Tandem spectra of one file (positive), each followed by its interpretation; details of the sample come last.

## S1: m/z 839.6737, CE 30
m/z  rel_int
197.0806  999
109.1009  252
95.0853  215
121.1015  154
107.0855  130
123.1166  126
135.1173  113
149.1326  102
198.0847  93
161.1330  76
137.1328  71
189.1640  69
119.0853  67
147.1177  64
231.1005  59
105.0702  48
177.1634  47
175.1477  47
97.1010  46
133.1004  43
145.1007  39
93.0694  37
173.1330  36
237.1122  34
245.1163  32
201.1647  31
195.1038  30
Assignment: Small ions: 149.1326 C11H17+, 123.1166 C9H15+, 119.0853 C9H11+, 109.1009 C8H13+, 107.0855 C8H11+, 95.0853 C7H11+. Elutes at 19.4 min.

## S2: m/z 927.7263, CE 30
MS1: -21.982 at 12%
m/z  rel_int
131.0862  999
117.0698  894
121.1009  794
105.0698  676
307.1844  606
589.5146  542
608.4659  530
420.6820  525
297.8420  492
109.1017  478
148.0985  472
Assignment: Ion formula probably C60H96NO6+. The selected precursor is its M+1 isotope peak. (p = 0.70). Elutes at 19.4 min.

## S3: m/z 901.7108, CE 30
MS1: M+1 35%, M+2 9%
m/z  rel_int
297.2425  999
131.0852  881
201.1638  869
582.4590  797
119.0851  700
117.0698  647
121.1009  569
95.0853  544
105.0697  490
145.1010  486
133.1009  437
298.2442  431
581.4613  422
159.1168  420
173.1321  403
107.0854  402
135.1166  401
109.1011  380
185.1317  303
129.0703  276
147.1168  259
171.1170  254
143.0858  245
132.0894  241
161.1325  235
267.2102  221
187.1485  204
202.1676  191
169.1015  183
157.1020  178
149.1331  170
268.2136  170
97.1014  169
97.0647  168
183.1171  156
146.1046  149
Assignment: Ion formula probably C58H94NO6+. Elutes at 19.4 min.

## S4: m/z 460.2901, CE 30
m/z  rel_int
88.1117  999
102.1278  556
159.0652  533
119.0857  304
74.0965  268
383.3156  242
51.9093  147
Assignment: Candidate ion formulas, none certain: C23H42NO8+ (80% of fragment height). Assuming C23H42NO8+: assigned ions: 159.0652 C7H11O4+, 119.0857 C9H11+. The spectrum may be mixed. Elutes at 19.4 min.

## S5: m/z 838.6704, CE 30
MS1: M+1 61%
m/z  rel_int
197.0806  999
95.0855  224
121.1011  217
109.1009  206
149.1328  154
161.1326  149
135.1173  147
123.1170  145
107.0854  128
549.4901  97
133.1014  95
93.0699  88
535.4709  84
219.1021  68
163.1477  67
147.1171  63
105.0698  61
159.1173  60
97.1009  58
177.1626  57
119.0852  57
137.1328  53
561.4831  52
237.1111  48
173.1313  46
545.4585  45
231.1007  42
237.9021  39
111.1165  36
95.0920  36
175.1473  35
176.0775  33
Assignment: Small ions: 163.1477 C12H19+, 161.1326 C12H17+, 123.1170 C9H15+, 121.1011 C9H13+, 119.0852 C9H11+, 109.1009 C8H13+, 107.0854 C8H11+, 105.0698 C8H9+, 97.1009 C7H13+, 95.0855 C7H11+, 93.0699 C7H9+. Elutes at 19.4 min.

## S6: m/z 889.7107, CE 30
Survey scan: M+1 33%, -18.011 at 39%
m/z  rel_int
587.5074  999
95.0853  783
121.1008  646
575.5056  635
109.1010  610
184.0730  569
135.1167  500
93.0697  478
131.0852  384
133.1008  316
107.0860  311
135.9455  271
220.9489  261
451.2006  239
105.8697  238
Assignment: Small ions: 135.1167 C10H15+, 133.1008 C10H13+, 131.0852 C10H11+, 121.1008 C9H13+, 109.1010 C8H13+, 95.0853 C7H11+, 93.0697 C7H9+. Elutes at 19.4 min.

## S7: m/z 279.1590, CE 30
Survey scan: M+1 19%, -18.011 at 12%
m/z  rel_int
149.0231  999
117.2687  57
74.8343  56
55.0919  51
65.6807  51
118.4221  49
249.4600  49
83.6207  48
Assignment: C16H23O4+; most likely C16H22O4 as [M+H]+. No structure assigned. Likely class: Benzene and substituted derivatives. A better scan would help confirm this. (p = 0.83). Elutes at 19.4 min.
Peak formulas, by exact mass: 149.0231: C8H5O3+
Possible structures for C16H22O4 [M+H]+ (probability): 30% Dibutyl phthalate, CCCCOC(=O)c1ccccc1C(=O)OCCCC; 16% Diisobutyl phthalate, CC(C)COC(=O)c1ccccc1C(=O)OCC(C)C; 3% Octyl hydrogen phthalate, CCCCCCCCOC(=O)c1ccccc1C(=O)O; 51% not listed

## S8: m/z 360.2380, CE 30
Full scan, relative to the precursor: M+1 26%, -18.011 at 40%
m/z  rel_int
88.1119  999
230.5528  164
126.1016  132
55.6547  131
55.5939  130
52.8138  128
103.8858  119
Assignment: Ion formula probably C18H34NO6+. A better scan would help confirm this. (p = 0.86). Elutes at 19.4 min.
Peak formulas, by exact mass: 88.1119: C5H14N+

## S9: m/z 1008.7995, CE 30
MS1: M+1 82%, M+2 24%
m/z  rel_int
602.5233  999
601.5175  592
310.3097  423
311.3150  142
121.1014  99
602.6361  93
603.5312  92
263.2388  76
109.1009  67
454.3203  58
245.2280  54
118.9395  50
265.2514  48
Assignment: Ion formula C59H111NO9P+; adduct and structure open. Elutes at 19.4 min.

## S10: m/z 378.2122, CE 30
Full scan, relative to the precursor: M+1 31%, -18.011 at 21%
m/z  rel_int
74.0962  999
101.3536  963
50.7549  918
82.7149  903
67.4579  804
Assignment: Ion formula probably C17H32NO8+. A better scan would help confirm this. Much of the strong signal is not assigned to this ion. Elutes at 19.4 min.

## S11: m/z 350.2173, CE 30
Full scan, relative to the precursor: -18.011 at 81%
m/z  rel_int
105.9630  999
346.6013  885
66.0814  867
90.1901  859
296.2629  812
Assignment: Ion formula probably C16H32NO7+. This ion alone may not settle the call. Much of the strong signal is not assigned to this ion. Elutes at 19.4 min.

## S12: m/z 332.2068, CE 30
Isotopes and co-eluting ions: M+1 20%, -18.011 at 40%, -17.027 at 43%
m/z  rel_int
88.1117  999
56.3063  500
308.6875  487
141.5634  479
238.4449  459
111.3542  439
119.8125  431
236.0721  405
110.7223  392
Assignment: Ion formula probably C16H30NO6+. A better scan would help confirm this. Much of the strong signal is not assigned to this ion. Elutes at 19.4 min.

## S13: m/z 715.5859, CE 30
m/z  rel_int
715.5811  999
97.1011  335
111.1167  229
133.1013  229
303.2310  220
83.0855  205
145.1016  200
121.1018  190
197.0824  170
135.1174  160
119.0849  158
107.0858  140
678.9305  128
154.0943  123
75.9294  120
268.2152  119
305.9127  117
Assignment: Ion formula probably C43H80NaO6+. The spectrum may be mixed. Elutes at 19.4 min.
Peak formulas, by exact mass: 83.0855: C6H11+; 97.1011: C7H13+; 107.0858: C8H11+; 111.1167: C8H15+; 119.0849: C9H11+; 121.1018: C9H13+; 133.1013: C10H13+; 135.1174: C10H15+; 145.1016: C11H13+; 303.2310: C20H31O2+; 715.5811: precursor

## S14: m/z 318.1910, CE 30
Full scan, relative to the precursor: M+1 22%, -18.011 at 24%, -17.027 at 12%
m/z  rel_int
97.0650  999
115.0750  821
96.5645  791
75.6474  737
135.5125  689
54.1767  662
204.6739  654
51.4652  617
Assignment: Ion formula probably C15H28NO6+. A better scan would help confirm this. Much of the strong signal is not assigned to this ion. Elutes at 19.4 min.

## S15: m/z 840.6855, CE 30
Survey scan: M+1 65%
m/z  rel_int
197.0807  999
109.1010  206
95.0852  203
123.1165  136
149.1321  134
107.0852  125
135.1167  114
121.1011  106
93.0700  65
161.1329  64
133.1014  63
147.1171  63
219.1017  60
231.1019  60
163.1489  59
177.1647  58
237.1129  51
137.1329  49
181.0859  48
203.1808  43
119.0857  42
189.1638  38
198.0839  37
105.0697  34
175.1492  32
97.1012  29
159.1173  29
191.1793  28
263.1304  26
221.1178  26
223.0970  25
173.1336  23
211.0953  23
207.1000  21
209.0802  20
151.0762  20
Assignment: Small ions: 149.1321 C11H17+, 135.1167 C10H15+, 123.1165 C9H15+, 121.1011 C9H13+, 109.1010 C8H13+, 107.0852 C8H11+, 95.0852 C7H11+, 93.0700 C7H9+. Elutes at 19.4 min.

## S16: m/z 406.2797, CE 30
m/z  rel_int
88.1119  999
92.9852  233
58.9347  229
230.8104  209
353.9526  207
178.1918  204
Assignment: Ion formula probably C20H40NO7+. This ion alone may not settle the call. Much of the strong signal is not assigned to this ion. The spectrum may be mixed. Elutes at 19.4 min.

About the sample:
MS platform: Thermo Orbitrap ID-X Tribrid
This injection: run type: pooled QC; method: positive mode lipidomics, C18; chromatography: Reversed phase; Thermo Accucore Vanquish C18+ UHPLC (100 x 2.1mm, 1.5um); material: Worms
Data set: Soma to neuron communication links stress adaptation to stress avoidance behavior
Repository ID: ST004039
